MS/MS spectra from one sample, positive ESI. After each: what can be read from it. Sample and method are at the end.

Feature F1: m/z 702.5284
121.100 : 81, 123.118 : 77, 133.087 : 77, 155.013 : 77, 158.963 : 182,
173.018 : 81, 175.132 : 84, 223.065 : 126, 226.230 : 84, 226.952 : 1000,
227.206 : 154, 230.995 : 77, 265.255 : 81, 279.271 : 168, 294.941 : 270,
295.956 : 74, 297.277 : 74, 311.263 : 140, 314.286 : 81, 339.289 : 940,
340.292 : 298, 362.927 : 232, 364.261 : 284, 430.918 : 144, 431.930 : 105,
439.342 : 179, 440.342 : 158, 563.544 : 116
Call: By mass alone: 123.118 C9H15+. It comes off at 2142 s.

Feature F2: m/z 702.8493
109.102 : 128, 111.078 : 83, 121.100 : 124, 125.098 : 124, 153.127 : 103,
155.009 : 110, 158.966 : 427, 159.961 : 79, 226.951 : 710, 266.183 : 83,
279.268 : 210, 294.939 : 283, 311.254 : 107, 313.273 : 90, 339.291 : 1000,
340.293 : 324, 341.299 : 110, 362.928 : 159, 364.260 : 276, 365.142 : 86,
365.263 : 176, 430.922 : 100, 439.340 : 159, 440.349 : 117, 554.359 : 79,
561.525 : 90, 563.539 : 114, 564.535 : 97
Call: By mass alone: 109.102 C8H13+. It comes off at 2130 s.

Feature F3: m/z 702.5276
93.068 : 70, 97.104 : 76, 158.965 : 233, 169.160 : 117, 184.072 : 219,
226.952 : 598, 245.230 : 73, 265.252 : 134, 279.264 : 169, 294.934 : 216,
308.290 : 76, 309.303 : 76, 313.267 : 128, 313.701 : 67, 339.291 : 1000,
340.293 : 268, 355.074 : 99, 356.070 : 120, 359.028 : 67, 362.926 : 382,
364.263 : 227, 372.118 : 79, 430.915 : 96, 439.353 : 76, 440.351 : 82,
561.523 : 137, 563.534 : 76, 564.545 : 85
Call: By mass alone: 169.160 C11H21O+. It comes off at 2154 s.

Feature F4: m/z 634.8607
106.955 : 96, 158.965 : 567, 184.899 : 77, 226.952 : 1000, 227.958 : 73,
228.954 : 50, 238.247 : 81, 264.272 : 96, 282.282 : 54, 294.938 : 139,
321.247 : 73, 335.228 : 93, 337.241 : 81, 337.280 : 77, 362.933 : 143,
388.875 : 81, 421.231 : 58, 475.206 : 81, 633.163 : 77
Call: Reads as inorganic or metal-containing ion. Estimated probability 0.80. It comes off at 2136 s.

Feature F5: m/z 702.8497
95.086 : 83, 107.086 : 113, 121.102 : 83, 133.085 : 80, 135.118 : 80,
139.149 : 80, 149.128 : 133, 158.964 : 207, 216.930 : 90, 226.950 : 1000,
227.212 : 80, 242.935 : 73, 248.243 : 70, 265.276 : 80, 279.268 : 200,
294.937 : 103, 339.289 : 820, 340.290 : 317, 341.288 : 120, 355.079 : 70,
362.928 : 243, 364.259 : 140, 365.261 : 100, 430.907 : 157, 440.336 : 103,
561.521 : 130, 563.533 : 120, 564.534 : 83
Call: By mass alone: 139.149 C10H19+, 135.118 C10H15+, 121.102 C9H13+, 107.086 C8H11+, 95.086 C7H11+. It comes off at 2165 s.

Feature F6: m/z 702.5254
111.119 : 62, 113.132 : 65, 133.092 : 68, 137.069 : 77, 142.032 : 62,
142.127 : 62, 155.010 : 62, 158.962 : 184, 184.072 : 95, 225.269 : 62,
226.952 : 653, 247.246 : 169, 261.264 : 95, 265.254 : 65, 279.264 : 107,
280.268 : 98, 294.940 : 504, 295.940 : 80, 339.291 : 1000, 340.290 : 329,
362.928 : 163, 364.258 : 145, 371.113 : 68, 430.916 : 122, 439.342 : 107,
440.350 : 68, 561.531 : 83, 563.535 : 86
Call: By mass alone: 113.132 C8H17+. It comes off at 2139 s.

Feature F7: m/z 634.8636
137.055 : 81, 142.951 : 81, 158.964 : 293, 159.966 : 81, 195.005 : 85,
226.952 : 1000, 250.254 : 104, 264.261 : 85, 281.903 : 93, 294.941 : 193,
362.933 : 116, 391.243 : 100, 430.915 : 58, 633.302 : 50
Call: Reads as inorganic or metal-containing ion. Estimated probability 0.80. It comes off at 2154 s.

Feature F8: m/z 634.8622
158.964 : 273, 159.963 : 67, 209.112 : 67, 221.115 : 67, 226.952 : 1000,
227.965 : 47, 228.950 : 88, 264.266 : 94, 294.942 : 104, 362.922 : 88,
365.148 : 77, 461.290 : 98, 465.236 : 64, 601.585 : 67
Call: Reads as inorganic or metal-containing ion. Estimated probability 0.80. It comes off at 2153 s.

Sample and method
Species: Pseudomonas aeruginosa
Instrument: maXis
Preparation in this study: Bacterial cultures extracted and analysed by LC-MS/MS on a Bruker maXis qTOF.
Run details: strain: PAO1; genotype: wild type
Title: Paeruginosa PAO1 - PhzF2 metabolomics
